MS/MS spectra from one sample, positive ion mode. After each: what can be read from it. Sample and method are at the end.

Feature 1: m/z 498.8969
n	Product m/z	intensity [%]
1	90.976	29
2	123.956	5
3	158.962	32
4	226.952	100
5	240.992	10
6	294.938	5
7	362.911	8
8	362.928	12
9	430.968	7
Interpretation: Likely inorganic or metal-containing ion. RT = 0.3 min

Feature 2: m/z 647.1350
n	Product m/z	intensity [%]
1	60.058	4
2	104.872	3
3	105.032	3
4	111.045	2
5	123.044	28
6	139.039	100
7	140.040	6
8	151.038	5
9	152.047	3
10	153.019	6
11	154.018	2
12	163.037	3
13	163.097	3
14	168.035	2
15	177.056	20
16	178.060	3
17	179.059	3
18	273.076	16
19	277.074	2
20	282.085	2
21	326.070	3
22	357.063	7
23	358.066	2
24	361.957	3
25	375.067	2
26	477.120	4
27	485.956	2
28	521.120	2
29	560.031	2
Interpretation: Low-mass fragments fit 139.039 C7H7O3+, 123.044 C7H7O2+. RT = 2.6 min

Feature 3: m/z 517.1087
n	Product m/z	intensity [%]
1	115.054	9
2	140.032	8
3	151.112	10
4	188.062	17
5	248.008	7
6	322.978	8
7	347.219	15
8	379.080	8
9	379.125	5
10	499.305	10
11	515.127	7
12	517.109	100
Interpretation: Ion formula probably C26H22NaO10+. This ion alone may not settle the call. RT = 2.7 min.
Peaks:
  m/z 517.109 C26H22NaO10+ (precursor)
  m/z 379.080 C21H15O7+
  m/z 188.062 C15H8+•
  m/z 151.112 C10H15O+
  m/z 115.054 C9H7+

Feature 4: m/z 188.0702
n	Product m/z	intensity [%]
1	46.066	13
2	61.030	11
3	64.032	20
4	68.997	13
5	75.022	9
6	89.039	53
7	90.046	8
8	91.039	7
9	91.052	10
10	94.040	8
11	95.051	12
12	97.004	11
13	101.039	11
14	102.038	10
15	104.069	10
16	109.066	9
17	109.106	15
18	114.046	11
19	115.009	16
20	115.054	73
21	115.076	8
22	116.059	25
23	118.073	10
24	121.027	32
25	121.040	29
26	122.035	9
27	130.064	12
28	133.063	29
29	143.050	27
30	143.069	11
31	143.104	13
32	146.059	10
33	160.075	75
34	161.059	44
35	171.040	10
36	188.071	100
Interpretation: Ion formula C11H10NO2+; adduct and structure open. RT = 2.9 min

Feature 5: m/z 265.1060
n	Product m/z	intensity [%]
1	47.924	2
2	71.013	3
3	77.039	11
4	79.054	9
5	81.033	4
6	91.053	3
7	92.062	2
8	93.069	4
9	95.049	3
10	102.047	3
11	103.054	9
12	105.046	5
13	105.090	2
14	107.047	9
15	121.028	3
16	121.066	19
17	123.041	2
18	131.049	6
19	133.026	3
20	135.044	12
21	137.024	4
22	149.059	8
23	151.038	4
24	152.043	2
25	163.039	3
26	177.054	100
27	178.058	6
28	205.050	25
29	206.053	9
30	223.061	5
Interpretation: C14H17O5+; most likely C14H16O5 as [M+H]+. No structure assigned. RT = 3.3 min.
Peaks:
  m/z 177.054 C10H9O3+ loss of C4H8O2
  m/z 149.059 C9H9O2+
  m/z 135.044 C8H7O2+
  m/z 131.049 C9H7O+
  m/z 103.054 C8H7+
  m/z 93.069 C7H9+
  m/z 81.033 C5H5O+
  m/z 79.054 C6H7+
  m/z 77.039 C6H5+

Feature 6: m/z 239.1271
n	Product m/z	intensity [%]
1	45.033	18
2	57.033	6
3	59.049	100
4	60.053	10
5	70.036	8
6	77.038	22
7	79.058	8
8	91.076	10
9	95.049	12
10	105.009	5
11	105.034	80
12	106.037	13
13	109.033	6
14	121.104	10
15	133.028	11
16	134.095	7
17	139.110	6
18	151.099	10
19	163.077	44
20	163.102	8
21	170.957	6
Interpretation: Ion formula probably C13H19O4+. A better scan would help confirm this. RT = 3.4 min.
Peaks:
  m/z 139.110 C9H15O+
  m/z 105.034 C7H5O+
  m/z 95.049 C6H7O+
  m/z 77.038 C6H5+
  m/z 59.049 C3H7O+
  m/z 57.033 C3H5O+
  m/z 45.033 C2H5O+
Chance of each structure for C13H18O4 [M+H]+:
  1-(2-hydroxypropoxy)propan-2-yl benzoate, CC(O)COCC(C)OC(=O)c1ccccc1: 0.08
  2-(2-hydroxypropoxy)propyl benzoate, CC(O)COC(C)COC(=O)c1ccccc1: 0.03
  none of these: 0.89

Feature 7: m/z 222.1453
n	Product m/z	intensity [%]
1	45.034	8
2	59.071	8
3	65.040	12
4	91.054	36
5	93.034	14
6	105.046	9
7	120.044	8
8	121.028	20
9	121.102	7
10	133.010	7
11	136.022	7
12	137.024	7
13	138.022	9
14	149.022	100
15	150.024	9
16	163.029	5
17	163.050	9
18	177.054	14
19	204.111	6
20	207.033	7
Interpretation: Low-mass fragments fit 45.034 C2H5O+. RT = 3.7 min

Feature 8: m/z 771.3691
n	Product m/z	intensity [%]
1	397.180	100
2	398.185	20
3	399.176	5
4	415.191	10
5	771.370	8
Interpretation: Ion formula probably C44H60NaO6S2+. RT = 5.0 min

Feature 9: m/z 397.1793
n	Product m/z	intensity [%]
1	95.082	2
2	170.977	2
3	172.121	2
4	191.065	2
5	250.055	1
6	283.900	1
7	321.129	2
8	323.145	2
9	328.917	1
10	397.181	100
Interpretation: Ion formula probably C22H30NaO3S+. This ion alone may not settle the call. RT = 5.0 min

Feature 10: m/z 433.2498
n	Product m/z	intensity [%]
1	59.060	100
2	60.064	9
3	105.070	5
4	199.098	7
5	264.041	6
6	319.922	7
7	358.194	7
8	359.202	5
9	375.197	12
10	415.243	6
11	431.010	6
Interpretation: Low-mass fragments fit 105.070 C8H9+, 59.060 C2H7N2+. Ranked ion formulas (unconfirmed): C24H37N2O3S+ (64% of fragment height). RT = 5.2 min

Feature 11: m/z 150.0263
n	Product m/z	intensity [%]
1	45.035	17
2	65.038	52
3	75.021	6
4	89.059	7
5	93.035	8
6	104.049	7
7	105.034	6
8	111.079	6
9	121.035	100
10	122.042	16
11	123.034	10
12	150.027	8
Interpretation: Unknown. RT = 6.6 min

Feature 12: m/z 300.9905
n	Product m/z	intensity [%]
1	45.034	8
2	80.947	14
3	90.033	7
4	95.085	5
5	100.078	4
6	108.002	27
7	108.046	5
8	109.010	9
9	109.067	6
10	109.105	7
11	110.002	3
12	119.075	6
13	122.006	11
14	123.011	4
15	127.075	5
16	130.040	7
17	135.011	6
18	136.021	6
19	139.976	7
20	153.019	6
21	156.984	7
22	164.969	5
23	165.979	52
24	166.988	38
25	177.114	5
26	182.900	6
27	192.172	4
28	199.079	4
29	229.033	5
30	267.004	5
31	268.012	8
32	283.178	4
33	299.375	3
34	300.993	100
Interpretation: Ion formula probably C14H9N2S3+. A better scan would help confirm this. RT = 6.8 min

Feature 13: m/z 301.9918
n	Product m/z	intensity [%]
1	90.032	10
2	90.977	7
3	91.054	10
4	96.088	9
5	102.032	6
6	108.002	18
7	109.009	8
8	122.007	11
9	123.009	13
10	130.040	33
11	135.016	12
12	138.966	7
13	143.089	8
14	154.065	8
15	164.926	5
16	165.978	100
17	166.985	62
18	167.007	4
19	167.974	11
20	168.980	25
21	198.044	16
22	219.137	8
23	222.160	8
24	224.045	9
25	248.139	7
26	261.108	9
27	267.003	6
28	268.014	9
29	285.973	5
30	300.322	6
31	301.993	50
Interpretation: Low-mass fragments fit 91.054 C7H7+. RT = 6.8 min

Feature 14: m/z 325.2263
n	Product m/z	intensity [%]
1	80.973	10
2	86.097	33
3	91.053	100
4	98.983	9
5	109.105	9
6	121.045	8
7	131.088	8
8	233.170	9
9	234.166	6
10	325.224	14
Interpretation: Tentatively Denatonium, CC[N+](CC)(CC(=O)Nc1c(C)cccc1C)Cc1ccccc1 (C21H29N2O, [M]+). The call may need more than this one scan. RT = 11.3 min.
Peaks:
  m/z 325.224 C21H29N2O+ (precursor)
  m/z 91.053 C7H7+
  m/z 86.097 C5H12N+
Chance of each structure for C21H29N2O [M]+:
  Denatonium, CC[N+](CC)(CC(=O)Nc1c(C)cccc1C)Cc1ccccc1: 0.57
  none of these: 0.43

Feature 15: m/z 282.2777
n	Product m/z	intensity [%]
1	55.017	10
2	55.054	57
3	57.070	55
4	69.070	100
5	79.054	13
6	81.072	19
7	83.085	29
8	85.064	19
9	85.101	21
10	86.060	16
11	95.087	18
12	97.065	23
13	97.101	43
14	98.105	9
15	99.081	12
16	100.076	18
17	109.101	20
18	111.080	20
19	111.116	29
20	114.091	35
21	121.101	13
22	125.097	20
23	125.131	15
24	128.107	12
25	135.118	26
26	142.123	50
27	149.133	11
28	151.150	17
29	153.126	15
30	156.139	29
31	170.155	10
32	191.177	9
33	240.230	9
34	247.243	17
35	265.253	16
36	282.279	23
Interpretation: C18H36NO+; most likely C18H35NO as [M+H]+. No structure assigned. RT = 12.4 min.
Peaks:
  m/z 282.279 C18H36NO+ (precursor)
  m/z 265.253 C18H33O+ loss of NH3
  m/z 240.230 C15H30NO+ loss of C3H6
  m/z 156.139 C9H18NO+
  m/z 153.126 C10H17O+
  m/z 142.123 C8H16NO+
  m/z 128.107 C7H14NO+
  m/z 121.101 C9H13+
  m/z 114.091 C6H12NO+
  m/z 111.116 C8H15+
  m/z 111.080 C7H11O+
  m/z 109.101 C8H13+
  m/z 100.076 C5H10NO+
  m/z 99.081 C6H11O+
  m/z 97.101 C7H13+
  m/z 97.065 C6H9O+
  m/z 86.060 C4H8NO+
  m/z 85.101 C6H13+
  m/z 85.064 C5H9O+
  m/z 83.085 C6H11+
  m/z 79.054 C6H7+
  m/z 69.070 C5H9+
  m/z 57.070 C4H9+
  m/z 55.054 C4H7+
  m/z 55.017 C3H3O+

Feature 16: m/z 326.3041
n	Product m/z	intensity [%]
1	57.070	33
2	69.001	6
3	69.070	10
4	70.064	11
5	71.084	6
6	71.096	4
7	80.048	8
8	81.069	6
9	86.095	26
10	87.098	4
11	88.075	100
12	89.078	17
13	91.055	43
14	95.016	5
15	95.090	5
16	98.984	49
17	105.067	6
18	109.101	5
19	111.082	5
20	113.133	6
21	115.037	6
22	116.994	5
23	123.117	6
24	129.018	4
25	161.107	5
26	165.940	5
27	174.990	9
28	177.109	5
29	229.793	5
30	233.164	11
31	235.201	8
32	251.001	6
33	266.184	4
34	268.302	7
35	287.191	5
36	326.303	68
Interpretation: C20H40NO2+; most likely C20H39NO2 as [M+H]+. No structure assigned. RT = 12.9 min.
Peaks:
  m/z 326.303 C20H40NO2+ (precursor)
  m/z 123.117 C9H15+
  m/z 113.133 C8H17+
  m/z 109.101 C8H13+
  m/z 91.055 C7H7+
  m/z 88.075 C4H10NO+
  m/z 81.069 C6H9+
  m/z 70.064 C4H8N+
  m/z 69.070 C5H9+
  m/z 57.070 C4H9+

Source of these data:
Sample origin: Nepenthes x ventrata
MS platform: Bruker Daltonics maXis series
Study design: Leaf blades and pitcher tissue of the carnivorous hybrid Nepenthes x ventrata were compared by untargeted LC-MS metabolomics. Pitchers were either fed Drosophila melanogaster for 72 h or left unfed, and polar and non-polar extracts were analysed.
Run details: method: diluted 1:10 injection, positive mode; material: pitcher tissue; time: 72 h; treatment: fed Drosophila melanogaster; extract: non-polar (MTBE)
Dataset: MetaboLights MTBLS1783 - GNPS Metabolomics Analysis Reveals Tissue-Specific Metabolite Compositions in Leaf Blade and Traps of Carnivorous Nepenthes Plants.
Keywords: GNPS Metabolomics MetaboLights
